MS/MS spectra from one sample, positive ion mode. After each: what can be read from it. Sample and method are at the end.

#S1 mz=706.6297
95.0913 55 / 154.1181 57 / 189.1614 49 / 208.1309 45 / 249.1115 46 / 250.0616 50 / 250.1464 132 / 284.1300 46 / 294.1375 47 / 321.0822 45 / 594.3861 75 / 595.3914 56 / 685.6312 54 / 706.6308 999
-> The ion is C42H85NNaO5+. Another ion of the same compound would help confirm this. Eluted at 566 s.

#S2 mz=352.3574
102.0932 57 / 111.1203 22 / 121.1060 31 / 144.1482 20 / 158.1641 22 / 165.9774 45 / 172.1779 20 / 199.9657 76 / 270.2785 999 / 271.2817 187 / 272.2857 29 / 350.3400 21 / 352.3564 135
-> Likely formula C23H45NO ([M+H]+, ion C23H46NO+). A better scan would help confirm this. Eluted at 516 s.
Chance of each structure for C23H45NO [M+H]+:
  N-cyclohexylheptadecanamide, CCCCCCCCCCCCCCCCC(=O)NC1CCCCC1 (0.31)
  CCCCCCCCCCCCCCCC(=O)N(C)C1CCCCC1 (in silico) (0.04)
  not listed (0.65)
Assigned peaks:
  270.2785 C17H36NO+
  352.3564 C23H46NO+ precursor

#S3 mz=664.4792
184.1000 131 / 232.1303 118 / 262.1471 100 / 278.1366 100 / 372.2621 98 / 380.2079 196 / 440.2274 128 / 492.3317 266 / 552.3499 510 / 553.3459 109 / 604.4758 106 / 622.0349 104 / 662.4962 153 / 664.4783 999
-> Tentative composition C38H66NO8+. A better scan would help confirm this. Eluted at 549 s.
Assigned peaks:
  380.2079 C20H30NO6+
  440.2274 C22H34NO8+
  492.3317 C28H46NO6+
  552.3499 C30H50NO8+
  664.4783 C38H66NO8+ precursor

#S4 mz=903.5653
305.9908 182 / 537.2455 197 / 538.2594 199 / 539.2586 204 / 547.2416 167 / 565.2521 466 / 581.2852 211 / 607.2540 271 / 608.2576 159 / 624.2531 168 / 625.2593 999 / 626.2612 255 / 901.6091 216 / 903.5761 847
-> Tentative composition C55H75N4O7+. A better scan would help confirm this. Eluted at 536 s.

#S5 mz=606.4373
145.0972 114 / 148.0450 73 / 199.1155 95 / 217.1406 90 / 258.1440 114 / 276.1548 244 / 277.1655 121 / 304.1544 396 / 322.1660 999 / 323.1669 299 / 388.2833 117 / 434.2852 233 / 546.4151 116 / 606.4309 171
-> Losses from the precursor: C2H4O2 to 546.4151. Eluted at 522 s.

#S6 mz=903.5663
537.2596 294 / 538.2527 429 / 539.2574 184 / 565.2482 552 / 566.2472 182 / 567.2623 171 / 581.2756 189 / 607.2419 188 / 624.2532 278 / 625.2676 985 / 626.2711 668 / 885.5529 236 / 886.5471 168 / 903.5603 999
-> Tentative composition C55H75N4O7+. A better scan would help confirm this. Eluted at 545 s.
Chance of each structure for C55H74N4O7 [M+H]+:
  C=Cc1c(C)c2cc3nc(c4c5nc(cc6[nH]c(cc1[nH]2)c(C)c6CC)C(C)=C5C(=O)OC4(O)C(=O)OC)C(CCC(=O)OCC=C(C)CCCC(C)CCCC(C)CCCC(C)C)C3C (0.11)
  C=Cc1c(C)c2cc3nc(c4c5nc(cc6[nH]c(cc1[nH]2)c(C)c6CC)C(C)=C5C1(O)OOC41C(=O)OC)C(CCC(=O)OCC=C(C)CCCC(C)CCCC(C)CCCC(C)C)C3C (0.05)
  not listed (0.84)
Assigned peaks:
  537.2596 C30H37N2O7+
  538.2527 C29H36N3O7+
  565.2482 C33H33N4O5+
  567.2623 C33H35N4O5+
  581.2756 C34H37N4O5+
  607.2419 C36H35N2O7+
  625.2676 C35H37N4O7+
  626.2711 C35H38N4O7+•
  885.5529 C55H73N4O6+
  903.5603 C55H75N4O7+ precursor

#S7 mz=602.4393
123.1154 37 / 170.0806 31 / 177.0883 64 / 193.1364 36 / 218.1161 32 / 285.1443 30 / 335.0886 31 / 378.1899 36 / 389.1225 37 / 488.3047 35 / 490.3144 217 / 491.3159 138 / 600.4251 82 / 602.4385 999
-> Tentative composition C34H61NNaO6+. A better scan would help confirm this. Eluted at 535 s.

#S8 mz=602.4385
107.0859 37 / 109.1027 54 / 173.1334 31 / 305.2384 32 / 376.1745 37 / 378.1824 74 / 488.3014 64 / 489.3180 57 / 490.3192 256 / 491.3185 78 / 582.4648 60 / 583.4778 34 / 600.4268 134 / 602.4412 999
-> Tentative composition C34H61NNaO6+. A better scan would help confirm this. Eluted at 531 s.

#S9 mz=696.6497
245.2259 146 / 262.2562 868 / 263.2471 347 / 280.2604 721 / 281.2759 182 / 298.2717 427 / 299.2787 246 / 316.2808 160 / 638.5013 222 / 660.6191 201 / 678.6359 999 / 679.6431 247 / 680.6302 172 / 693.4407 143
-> A weak lead: Cer 43:1;O4, C43H85NO5, [M+H]+. Some main peaks are unassigned, so the spectrum may be mixed. Eluted at 544 s.

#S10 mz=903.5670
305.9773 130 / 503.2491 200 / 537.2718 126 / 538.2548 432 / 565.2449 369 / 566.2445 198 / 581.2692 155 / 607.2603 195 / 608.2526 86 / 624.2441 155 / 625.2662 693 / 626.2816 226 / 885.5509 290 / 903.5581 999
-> Tentative composition C55H75N4O7+. A better scan would help confirm this. Eluted at 535 s.
Chance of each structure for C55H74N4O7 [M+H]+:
  C=Cc1c(C)c2cc3nc(c4c5nc(cc6[nH]c(cc1[nH]2)c(C)c6CC)C(C)=C5C(=O)OC4(O)C(=O)OC)C(CCC(=O)OCC=C(C)CCCC(C)CCCC(C)CCCC(C)C)C3C (0.13)
  C=Cc1c(C)c2cc3nc(c4c5nc(cc6[nH]c(cc1[nH]2)c(C)c6CC)C(C)=C5C1(O)OOC41C(=O)OC)C(CCC(=O)OCC=C(C)CCCC(C)CCCC(C)CCCC(C)C)C3C (0.06)
  not listed (0.81)
Assigned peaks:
  503.2491 C25H35N4O7+
  538.2548 C29H36N3O7+
  565.2449 C33H33N4O5+
  566.2445 C34H34N2O6+•
  581.2692 C35H37N2O6+
  607.2603 C35H35N4O6+
  608.2526 C36H36N2O7+•
  625.2662 C35H37N4O7+
  626.2816 C36H40N3O7+
  885.5509 C55H73N4O6+
  903.5581 C55H75N4O7+ precursor

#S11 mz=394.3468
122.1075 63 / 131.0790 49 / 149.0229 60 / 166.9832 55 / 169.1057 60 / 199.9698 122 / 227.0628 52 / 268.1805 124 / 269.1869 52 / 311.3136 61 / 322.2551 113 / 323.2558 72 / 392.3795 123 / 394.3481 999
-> Tentative composition C28H44N+. Eluted at 544 s.

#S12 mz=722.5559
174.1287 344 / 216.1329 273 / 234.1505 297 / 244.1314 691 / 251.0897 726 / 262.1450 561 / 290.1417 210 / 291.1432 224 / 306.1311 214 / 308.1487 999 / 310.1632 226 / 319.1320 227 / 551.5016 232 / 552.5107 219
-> By mass alone: 174.1287 C12H16N+. Eluted at 569 s.

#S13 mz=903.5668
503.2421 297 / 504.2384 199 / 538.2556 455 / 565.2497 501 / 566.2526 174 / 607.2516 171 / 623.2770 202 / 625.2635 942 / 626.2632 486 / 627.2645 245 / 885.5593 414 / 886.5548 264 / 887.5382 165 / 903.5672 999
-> Tentative composition C55H75N4O7+. A better scan would help confirm this. Eluted at 547 s.
Chance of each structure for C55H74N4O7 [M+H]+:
  C=Cc1c(C)c2cc3nc(c4c5nc(cc6[nH]c(cc1[nH]2)c(C)c6CC)C(C)=C5C(=O)OC4(O)C(=O)OC)C(CCC(=O)OCC=C(C)CCCC(C)CCCC(C)CCCC(C)C)C3C (0.10)
  C=Cc1c(C)c2cc3nc(c4c5nc(cc6[nH]c(cc1[nH]2)c(C)c6CC)C(C)=C5C1(O)OOC41C(=O)OC)C(CCC(=O)OCC=C(C)CCCC(C)CCCC(C)CCCC(C)C)C3C (0.04)
  not listed (0.86)
Assigned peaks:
  504.2384 C30H34NO6+
  565.2497 C35H35NO6+•
  607.2516 C35H35N4O6+
  623.2770 C37H39N2O7+
  625.2635 C35H37N4O7+
  885.5593 C55H73N4O6+
  886.5548 C55H74N4O6+•
  887.5382 C54H71N4O7+
  903.5672 C55H75N4O7+ precursor

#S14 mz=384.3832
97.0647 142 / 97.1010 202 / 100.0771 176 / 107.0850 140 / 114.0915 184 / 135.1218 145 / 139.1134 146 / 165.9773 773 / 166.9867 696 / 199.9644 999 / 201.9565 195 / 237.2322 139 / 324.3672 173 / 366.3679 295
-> Tentative composition C24H50NO2+. Some main peaks are unassigned, so the spectrum may be mixed. Eluted at 539 s.

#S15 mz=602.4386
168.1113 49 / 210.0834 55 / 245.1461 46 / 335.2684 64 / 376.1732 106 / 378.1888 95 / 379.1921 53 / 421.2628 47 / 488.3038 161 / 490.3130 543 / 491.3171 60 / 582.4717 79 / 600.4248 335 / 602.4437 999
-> Tentative composition C34H61NNaO6+. Eluted at 533 s.
Assigned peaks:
  376.1732 C18H27NNaO6+
  378.1888 C18H29NNaO6+
  490.3130 C26H45NNaO6+
  602.4437 C34H61NNaO6+ precursor

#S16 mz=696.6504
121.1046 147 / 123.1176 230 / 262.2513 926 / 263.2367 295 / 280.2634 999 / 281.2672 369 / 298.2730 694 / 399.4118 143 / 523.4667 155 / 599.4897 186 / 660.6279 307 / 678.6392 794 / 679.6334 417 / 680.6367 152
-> The ion is C43H86NO5+. Eluted at 540 s.
Assigned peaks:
  123.1176 C9H15+
  262.2513 C18H32N+
  263.2367 C18H31O+
  280.2634 C18H34NO+
  298.2730 C18H36NO2+
  660.6279 C43H82NO3+
  678.6392 C43H84NO4+

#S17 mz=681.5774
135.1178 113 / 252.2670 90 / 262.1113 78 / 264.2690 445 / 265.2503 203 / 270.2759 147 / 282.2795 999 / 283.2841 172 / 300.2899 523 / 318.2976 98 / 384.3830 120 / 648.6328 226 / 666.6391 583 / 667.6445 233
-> Tentative composition C40H77N2O6+. A better scan would help confirm this. Eluted at 571 s.
Assigned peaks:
  135.1178 C10H15+
  252.2670 C17H34N+
  264.2690 C18H34N+
  282.2795 C18H36NO+
  300.2899 C18H38NO2+
  384.3830 C24H50NO2+

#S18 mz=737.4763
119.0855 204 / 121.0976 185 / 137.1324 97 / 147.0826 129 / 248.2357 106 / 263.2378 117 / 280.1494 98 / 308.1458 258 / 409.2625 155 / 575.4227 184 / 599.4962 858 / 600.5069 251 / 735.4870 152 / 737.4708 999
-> Losses from the precursor: C6H10O5 to 575.4227. By mass alone: 137.1324 C10H17+, 119.0855 C9H11+. Eluted at 571 s.

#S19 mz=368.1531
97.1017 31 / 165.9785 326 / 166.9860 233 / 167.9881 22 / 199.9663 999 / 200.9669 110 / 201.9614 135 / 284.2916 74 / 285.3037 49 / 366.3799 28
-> Tentative composition C19H30NS3+. Some main peaks are unassigned, so the spectrum may be mixed. Eluted at 525 s.

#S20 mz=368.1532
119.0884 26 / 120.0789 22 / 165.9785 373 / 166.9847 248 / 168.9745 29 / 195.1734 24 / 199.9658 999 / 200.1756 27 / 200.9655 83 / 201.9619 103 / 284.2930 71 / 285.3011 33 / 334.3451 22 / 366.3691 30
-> Tentative composition C19H30NS3+. Some main peaks are unassigned, so the spectrum may be mixed. Eluted at 524 s.

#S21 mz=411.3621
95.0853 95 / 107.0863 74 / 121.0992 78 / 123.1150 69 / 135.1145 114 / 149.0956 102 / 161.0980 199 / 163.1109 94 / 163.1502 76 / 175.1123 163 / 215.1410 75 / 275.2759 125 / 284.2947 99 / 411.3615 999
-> Tentative composition C29H47O+. A better scan would help confirm this. Eluted at 580 s.

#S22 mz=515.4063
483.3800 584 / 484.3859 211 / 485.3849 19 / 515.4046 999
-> Losses from the precursor: CH4O to 483.3800. Tentative formulas, best first: C28H55N2O6+ 0.15. Eluted at 576 s.

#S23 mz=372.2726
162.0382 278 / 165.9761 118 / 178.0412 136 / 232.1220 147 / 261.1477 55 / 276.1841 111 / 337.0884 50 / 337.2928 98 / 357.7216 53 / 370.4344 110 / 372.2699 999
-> The ion is C24H38NS+. A better scan would help confirm this. Eluted at 566 s.

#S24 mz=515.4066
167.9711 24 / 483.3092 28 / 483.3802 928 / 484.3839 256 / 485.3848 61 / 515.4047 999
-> Tentatively COC(C)(C)CCCC(C)(O)C1CCC2(C)C1C(O)CC1C3(C)CCC(O)C(C)(C)C3CCC12C (C31H56O4, [M+Na]+). A better scan would help confirm this. Eluted at 577 s.
Chance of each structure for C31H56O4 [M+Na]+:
  COC(C)(C)CCCC(C)(O)C1CCC2(C)C1C(O)CC1C3(C)CCC(O)C(C)(C)C3CCC12C (0.64)
  not listed (0.36)
Assigned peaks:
  483.3802 C30H52NaO3+
  515.4047 C31H56NaO4+ precursor

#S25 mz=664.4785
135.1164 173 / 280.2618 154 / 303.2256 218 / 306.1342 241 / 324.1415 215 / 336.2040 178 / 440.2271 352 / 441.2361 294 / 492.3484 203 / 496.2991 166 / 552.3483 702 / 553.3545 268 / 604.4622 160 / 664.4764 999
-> Tentative composition C38H66NO8+. A better scan would help confirm this. Eluted at 547 s.

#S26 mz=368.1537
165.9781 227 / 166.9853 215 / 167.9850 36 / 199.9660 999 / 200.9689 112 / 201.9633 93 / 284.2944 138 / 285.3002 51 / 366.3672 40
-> Tentative composition C19H30NS3+. Some main peaks are unassigned, so the spectrum may be mixed. Eluted at 525 s.

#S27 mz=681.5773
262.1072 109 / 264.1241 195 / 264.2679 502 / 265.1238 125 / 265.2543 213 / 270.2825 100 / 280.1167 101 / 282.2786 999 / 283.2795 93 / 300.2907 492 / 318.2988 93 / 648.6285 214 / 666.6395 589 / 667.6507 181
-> Tentative composition C40H77N2O6+. A better scan would help confirm this. Eluted at 572 s.
Assigned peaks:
  262.1072 C14H16NO4+
  264.1241 C14H18NO4+
  264.2679 C18H34N+
  265.1238 C18H17O2+
  265.2543 C18H33O+
  280.1167 C14H18NO5+
  282.2786 C18H36NO+
  300.2907 C18H38NO2+
  318.2988 C18H40NO3+

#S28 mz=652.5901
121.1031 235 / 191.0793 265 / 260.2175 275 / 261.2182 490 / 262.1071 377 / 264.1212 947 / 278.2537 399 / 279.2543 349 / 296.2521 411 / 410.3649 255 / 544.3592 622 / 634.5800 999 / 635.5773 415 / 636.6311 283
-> Tentative composition C40H78NO5+. Eluted at 572 s.

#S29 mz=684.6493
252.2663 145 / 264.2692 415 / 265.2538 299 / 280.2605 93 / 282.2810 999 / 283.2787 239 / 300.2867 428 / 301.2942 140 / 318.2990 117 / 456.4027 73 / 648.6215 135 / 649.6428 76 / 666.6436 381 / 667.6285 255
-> Likely formula C42H85NO5 ([M+H]+, ion C42H86NO5+). A better scan would help confirm this. Eluted at 558 s.
Assigned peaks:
  264.2692 C18H34N+
  265.2538 C18H33O+
  282.2810 C18H36NO+
  318.2990 C18H40NO3+
  456.4027 C27H54NO4+
  666.6436 C42H84NO4+
  667.6285 C42H83O5+

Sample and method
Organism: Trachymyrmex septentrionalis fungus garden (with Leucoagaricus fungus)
MS platform: maXis
Material: fungus garden
Setting: North Carolina (colony collection site)
Latitude and longitude as deposited: 34.58 N, 78.45 W
Extract: dichloromethane-methanol 2:1
Method: UPLC C18 reversed phase, maXis Q-TOF, ESI positive
Health: healthy
Dataset: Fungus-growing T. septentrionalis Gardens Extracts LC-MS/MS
Keywords: Trachymyrmex septentrionalis
